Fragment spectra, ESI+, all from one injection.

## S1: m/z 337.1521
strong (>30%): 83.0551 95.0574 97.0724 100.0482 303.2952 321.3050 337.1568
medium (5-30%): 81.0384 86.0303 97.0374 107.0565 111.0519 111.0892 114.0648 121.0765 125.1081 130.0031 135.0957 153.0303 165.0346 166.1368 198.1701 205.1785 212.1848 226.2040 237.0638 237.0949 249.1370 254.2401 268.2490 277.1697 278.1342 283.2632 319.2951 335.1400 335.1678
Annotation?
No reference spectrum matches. Formula: undetermined. tR 9.3 min.

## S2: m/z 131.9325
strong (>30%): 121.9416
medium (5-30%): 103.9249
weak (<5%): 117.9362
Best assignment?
Reads as inorganic or metal-containing ion. This scan alone may not settle the call. Confidence 0.71. tR 9.7 min.

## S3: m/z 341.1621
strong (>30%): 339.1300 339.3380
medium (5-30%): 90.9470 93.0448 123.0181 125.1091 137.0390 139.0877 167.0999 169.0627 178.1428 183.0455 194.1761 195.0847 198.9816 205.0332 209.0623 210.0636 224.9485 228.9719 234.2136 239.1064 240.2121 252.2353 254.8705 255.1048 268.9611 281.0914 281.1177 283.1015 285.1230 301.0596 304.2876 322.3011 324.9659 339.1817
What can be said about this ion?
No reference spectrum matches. Formula: undetermined. tR 9.7 min.

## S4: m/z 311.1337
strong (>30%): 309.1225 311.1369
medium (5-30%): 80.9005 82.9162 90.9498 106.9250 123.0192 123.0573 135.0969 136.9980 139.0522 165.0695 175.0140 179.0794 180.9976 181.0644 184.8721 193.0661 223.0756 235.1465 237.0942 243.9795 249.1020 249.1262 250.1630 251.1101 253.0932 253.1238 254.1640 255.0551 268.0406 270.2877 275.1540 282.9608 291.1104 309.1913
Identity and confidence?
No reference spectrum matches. Formula: undetermined. Losses from the precursor: C2H4O2 to 251.1101. tR 9.9 min.

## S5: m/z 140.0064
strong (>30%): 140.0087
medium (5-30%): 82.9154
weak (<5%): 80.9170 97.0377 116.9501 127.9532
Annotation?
Reads as inorganic or metal-containing ion. Confidence 0.65. tR 9.9 min.

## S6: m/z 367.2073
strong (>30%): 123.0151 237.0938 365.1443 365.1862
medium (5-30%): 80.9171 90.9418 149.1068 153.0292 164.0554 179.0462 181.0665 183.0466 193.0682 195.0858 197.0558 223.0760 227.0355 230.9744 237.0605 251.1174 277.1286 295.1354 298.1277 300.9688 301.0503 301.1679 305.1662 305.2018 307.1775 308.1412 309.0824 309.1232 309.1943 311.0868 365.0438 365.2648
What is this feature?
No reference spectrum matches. Formula: undetermined. tR 10.2 min.

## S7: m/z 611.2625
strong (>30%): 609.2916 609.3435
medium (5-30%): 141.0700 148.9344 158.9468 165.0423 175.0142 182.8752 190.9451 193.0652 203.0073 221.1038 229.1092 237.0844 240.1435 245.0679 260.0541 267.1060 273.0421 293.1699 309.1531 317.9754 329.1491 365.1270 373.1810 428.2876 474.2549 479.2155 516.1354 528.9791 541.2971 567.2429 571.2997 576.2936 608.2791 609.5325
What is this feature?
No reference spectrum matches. Formula: undetermined. Losses from the precursor: C5H8O4 to 479.2155. tR 10.4 min.

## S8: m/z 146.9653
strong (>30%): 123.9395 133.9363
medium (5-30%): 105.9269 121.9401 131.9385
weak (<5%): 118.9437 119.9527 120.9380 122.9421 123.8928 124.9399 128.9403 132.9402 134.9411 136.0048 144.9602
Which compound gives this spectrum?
Reads as inorganic or metal-containing ion. Confidence 0.80. tR 10.5 min.

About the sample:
Acquired on: maXis
Sample: run type: blank
Dataset: 20200205 FecalKit LCMS Evaluation
Keywords: fecal, swabs
